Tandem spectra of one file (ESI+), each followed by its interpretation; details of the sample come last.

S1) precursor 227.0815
59.0727 (5), 76.0715 (5), 199.0868 (91, C12H11N2O+ (CO lost)), 227.0817 (100, C13H11N2O2+ precursor)
-> Likely formula C13H10N2O2 ([M+H]+, ion C13H11N2O2+). Estimated probability 0.80. Retention 152 s.

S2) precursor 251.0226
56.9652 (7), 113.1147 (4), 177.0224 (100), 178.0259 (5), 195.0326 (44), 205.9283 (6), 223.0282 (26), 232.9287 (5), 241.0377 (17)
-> Probably not a sample metabolite as such: calcium adduct ion, CaC10H11O5+. Estimated probability 0.95. Retention 151 s.

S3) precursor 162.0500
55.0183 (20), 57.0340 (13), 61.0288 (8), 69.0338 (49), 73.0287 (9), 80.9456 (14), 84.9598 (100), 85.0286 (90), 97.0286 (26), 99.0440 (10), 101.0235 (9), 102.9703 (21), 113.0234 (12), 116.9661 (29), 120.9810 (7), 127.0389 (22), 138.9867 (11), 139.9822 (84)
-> By mass alone: 61.0288 C2H5O2+. Formula: undetermined. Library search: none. Retention 167 s.

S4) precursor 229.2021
112.1124 (4, C7H14N+), 113.0709 (8, C5H9N2O+), 155.1178 (80, C8H15N2O+ (C3H10N2 lost)), 212.1751 (8, C11H22N3O+ (NH3 lost)), 229.2027 (100, C11H25N4O+ precursor)
-> Likely formula C11H24N4O ([M+H]+, ion C11H25N4O+). A better scan would help confirm this. Estimated probability 0.86. Retention 159 s.
Candidates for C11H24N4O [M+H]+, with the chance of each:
14% NCCCNCCCCN1CCCNC1=O (in silico)
3% N-(3-aminopropyl)-N'-(3-isocyanatopropyl)butane-1,4-diamine, NCCCNCCCCNCCCN=C=O
83% none of these

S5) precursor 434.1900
51.9640 (4), 71.8856 (5), 86.0966 (8, C5H12N+), 104.1071 (100, C5H14NO+), 146.9814 (11, C2H5NaO4P+), 168.1482 (6), 223.9677 (6), 251.1246 (7, C12H20NaO4+), 375.1162 (42)
-> Tentatively the lipid LPC 9:1;O (C17H34NO8P, [M+Na]+). Estimated probability 0.92. Retention 162 s.

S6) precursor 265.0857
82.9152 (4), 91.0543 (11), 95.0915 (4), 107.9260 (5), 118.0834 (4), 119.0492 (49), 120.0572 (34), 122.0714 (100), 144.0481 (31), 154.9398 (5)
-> By mass alone: 122.0714 C6H8N3+, 91.0543 C7H7+. Formula: undetermined. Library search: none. Retention 157 s.

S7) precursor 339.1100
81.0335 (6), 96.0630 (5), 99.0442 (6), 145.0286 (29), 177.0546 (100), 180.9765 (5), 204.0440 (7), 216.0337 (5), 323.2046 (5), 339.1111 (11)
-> By mass alone: 99.0442 C5H7O2+, 81.0335 C5H5O+. Formula candidates: C15H20N2O5P+, score 0.14. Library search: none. Retention 150 s.

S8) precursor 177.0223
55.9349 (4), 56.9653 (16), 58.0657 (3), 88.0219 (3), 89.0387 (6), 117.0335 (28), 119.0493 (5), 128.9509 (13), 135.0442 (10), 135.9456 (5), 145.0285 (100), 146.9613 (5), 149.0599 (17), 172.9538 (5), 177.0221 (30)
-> Probably not a sample metabolite as such: calcium adduct ion, CaC8H9O2+. Estimated probability 0.58. Retention 150 s.

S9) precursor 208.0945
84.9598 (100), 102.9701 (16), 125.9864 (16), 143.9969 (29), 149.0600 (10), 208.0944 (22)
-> Ion formula C9H15NNaO3+; adduct and structure open. This ion alone may not settle the call. Much of the strong signal is not assigned to this ion. Retention 149 s.

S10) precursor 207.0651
84.9598 (77), 91.0542 (33, C7H7+ benzyl/tropylium), 102.9701 (20), 119.0492 (66, C8H7O+ (C3H4O3 lost)), 125.9866 (16), 143.9969 (32), 147.0442 (65, C9H7O2+ coumaroyl acylium), 175.0391 (100, C10H7O3+ (CH4O lost)), 177.0547 (5, C10H9O3+ feruloyl acylium), 179.0699 (5, C10H11O3+ (CO lost)), 192.0420 (5), 207.0651 (44, C11H11O4+ precursor)
-> [M+H-H2O]+ of C11H12O5, probably Sinapic acid, COc1cc(C=CC(=O)O)cc(OC)c1O. Estimated probability 0.72. Retention 155 s.
Candidates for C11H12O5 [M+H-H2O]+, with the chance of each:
72% Sinapic acid, COc1cc(C=CC(=O)O)cc(OC)c1O
28% none of these

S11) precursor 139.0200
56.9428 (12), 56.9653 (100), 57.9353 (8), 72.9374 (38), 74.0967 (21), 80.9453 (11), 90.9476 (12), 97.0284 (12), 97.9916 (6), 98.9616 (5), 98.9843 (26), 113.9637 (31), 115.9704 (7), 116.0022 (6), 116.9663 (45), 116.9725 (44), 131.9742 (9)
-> Reads as inorganic or metal-containing ion. Estimated probability 0.80. Retention 159 s.

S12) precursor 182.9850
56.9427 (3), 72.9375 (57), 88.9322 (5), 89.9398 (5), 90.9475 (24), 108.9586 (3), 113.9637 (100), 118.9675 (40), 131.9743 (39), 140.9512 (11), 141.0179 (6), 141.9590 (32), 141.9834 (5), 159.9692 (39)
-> Reads as inorganic or metal-containing ion. Estimated probability 0.80. Retention 164 s.

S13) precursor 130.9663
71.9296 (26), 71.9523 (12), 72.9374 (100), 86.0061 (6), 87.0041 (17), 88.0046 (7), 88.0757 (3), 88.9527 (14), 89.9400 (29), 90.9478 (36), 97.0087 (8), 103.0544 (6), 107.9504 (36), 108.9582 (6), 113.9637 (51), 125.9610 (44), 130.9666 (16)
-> Reads as inorganic or metal-containing ion. Estimated probability 0.80. Retention 157 s.

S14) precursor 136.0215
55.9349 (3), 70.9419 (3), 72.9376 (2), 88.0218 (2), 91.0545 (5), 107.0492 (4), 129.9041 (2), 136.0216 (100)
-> Best ion formula, uncertain: C7H6NS+. Retention 158 s.

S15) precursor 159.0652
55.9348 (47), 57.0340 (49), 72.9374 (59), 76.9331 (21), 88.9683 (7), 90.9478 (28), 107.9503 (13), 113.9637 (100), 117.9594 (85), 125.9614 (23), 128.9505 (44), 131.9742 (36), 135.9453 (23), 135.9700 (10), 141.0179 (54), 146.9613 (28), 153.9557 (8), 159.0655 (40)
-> Best ion formula, uncertain: C7H11O4+. A better scan would help confirm this. Much of the strong signal is not assigned to this ion. Retention 155 s.

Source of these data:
Instrument: Q Exactive
Preparation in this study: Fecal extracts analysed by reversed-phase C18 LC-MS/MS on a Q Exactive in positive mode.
Run type: medium control
Dataset: ONR Primary - Rat - fecal
